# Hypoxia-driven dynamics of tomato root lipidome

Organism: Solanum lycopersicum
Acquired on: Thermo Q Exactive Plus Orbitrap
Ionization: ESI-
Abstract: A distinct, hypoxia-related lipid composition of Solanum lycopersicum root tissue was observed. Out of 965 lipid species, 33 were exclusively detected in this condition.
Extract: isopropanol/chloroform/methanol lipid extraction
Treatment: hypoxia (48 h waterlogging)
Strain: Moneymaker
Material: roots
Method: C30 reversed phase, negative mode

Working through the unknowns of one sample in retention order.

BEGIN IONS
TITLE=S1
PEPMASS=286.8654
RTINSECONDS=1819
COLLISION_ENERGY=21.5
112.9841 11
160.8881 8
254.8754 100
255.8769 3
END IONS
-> Likely inorganic or metal-containing ion. This scan alone may not settle the call. (p = 0.78)

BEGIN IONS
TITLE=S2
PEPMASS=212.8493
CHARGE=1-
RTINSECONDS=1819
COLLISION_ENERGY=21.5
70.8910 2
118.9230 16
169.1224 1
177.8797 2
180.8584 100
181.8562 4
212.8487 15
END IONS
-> Likely inorganic or metal-containing ion. (p = 0.80)

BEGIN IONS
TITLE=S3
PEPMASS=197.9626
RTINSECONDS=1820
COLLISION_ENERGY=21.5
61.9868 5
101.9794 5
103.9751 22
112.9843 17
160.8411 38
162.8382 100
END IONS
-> Likely inorganic or metal-containing ion. (p = 0.80) The spectrum may be mixed.

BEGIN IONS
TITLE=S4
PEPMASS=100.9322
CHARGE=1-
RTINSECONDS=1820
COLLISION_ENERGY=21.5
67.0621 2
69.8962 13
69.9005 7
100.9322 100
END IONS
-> Likely inorganic or metal-containing ion. This scan alone may not settle the call. (p = 0.78)

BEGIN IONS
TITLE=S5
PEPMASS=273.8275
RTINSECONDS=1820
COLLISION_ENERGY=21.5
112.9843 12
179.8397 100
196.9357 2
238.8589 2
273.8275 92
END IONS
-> Likely inorganic or metal-containing ion. This scan alone may not settle the call. (p = 0.78)

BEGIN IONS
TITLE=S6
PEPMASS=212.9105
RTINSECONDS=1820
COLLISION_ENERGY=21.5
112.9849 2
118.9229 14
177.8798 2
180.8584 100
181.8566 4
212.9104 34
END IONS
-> Likely inorganic or metal-containing ion. (p = 0.80) The spectrum may be mixed.

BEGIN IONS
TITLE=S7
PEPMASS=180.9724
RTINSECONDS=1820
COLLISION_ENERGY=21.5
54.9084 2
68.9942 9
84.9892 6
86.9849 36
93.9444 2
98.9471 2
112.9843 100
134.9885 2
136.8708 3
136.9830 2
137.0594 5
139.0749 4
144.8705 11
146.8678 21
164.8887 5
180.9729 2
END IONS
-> Likely inorganic or metal-containing ion. (p = 0.80) The spectrum may be mixed.

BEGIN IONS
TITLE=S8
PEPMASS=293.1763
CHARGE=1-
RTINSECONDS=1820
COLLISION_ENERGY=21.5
71.0123 9
112.9844 14
124.8657 2
166.8896 11
220.1463 8
221.1543 62 C14H21O2- (loss of C3H4O2)
236.1052 100 C13H16O4-•
260.8780 85
261.8812 3
293.1765 48 C17H25O4- precursor
END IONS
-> Likely formula C17H26O4 ([M-H]-, ion C17H25O4-). This scan alone may not settle the call. (p = 0.86)

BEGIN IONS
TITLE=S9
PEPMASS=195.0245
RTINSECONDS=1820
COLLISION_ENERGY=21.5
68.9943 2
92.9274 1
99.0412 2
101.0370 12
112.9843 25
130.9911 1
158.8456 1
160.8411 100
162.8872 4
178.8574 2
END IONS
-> Likely inorganic or metal-containing ion. (p = 0.80) The spectrum may be mixed.

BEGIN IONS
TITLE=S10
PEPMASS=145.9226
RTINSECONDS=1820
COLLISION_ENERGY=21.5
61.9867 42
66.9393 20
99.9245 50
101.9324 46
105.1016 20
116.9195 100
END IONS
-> Likely inorganic or metal-containing ion. (p = 0.80)

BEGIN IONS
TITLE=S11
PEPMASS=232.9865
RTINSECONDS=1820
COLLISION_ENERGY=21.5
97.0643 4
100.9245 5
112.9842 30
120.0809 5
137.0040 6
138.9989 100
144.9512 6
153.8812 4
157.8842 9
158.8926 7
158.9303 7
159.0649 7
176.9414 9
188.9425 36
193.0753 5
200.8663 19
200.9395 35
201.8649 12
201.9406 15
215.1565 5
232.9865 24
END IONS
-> Likely inorganic or metal-containing ion. (p = 0.80) The spectrum may be mixed.

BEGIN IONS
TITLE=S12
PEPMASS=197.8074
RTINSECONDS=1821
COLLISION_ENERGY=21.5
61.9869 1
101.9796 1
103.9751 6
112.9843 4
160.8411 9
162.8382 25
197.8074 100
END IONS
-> Likely inorganic or metal-containing ion. (p = 0.80)

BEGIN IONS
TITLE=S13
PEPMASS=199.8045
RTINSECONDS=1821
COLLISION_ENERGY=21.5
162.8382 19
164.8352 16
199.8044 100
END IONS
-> Likely inorganic or metal-containing ion. This scan alone may not settle the call. (p = 0.78)

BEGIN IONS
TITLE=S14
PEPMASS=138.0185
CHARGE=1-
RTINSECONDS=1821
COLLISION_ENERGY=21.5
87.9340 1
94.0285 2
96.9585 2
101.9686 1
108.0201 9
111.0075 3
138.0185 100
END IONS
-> Likely inorganic or metal-containing ion. This scan alone may not settle the call. (p = 0.78)

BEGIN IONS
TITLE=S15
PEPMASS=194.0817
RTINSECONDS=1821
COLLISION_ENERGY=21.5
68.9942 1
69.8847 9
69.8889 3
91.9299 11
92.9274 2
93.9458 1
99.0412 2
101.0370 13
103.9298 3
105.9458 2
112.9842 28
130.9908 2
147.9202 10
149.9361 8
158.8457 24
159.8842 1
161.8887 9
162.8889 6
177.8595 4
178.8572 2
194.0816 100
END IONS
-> Likely inorganic or metal-containing ion. This scan alone may not settle the call. (p = 0.78) The spectrum may be mixed.

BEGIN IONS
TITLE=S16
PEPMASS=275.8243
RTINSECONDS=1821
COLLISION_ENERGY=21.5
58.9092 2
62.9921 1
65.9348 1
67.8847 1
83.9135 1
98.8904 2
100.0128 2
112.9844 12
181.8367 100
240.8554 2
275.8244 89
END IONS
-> Likely inorganic or metal-containing ion. This scan alone may not settle the call. (p = 0.78)

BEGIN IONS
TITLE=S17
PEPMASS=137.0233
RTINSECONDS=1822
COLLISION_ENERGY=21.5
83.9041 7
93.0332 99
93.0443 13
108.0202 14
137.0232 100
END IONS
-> Likely inorganic or metal-containing ion. This scan alone may not settle the call. (p = 0.78)

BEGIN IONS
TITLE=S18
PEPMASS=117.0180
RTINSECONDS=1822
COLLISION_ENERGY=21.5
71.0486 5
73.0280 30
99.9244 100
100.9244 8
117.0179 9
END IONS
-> Likely inorganic or metal-containing ion. (p = 0.80) The spectrum may be mixed.

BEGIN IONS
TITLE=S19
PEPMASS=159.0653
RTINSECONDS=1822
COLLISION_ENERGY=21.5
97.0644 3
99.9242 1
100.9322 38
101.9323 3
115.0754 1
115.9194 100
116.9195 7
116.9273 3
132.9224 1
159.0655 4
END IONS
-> Likely inorganic or metal-containing ion. (p = 0.80) The spectrum may be mixed.
